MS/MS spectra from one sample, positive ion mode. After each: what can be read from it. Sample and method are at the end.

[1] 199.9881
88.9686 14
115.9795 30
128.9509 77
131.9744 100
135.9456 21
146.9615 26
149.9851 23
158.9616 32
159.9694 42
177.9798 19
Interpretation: Reads as inorganic or metal-containing ion. It comes off at 9.9 min.

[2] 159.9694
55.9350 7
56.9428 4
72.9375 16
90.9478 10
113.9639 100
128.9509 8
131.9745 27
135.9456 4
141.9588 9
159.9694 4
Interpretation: Reads as inorganic or metal-containing ion. It comes off at 9.9 min.

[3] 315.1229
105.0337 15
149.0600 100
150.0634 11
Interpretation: [M+H]+ of C18H18O5, probably Diethylene glycol dibenzoate, O=C(OCCOCCOC(=O)c1ccccc1)c1ccccc1. It comes off at 10.0 min.
Possible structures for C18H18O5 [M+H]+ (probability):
Diethylene glycol dibenzoate, O=C(OCCOCCOC(=O)c1ccccc1)c1ccccc1, p=0.84
none of these, p=0.16
Peaks:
149.0600: C9H9O2+ (*CCOC(=O)c1ccccc1)
105.0337: C7H5O+ benzoyl

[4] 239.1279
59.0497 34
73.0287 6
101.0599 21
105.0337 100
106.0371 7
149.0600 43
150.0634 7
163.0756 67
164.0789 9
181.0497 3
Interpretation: Likely formula C13H18O4 ([M+H]+, ion C13H19O4+). It comes off at 10.0 min.
Peaks:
163.0756: C10H11O2+
149.0600: C9H9O2+
105.0337: C7H5O+
101.0599: C5H9O2+
73.0287: C3H5O2+
59.0497: C3H7O+

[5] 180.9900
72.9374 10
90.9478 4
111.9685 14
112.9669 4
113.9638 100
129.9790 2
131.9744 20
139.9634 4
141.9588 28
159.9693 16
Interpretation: Reads as inorganic or metal-containing ion. It comes off at 10.0 min.

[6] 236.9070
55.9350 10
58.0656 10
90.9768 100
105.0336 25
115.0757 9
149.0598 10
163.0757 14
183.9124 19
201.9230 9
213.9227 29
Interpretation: Reads as inorganic or metal-containing ion. This scan alone may not settle the call. It comes off at 10.0 min.

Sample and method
Species: Mus musculus
Mass spectrometer: Q Exactive
Method: C18 positive mode DDA Q Exactive
Material: feces
Data set: Maternal Infant Mouse Antibiotics
Accession: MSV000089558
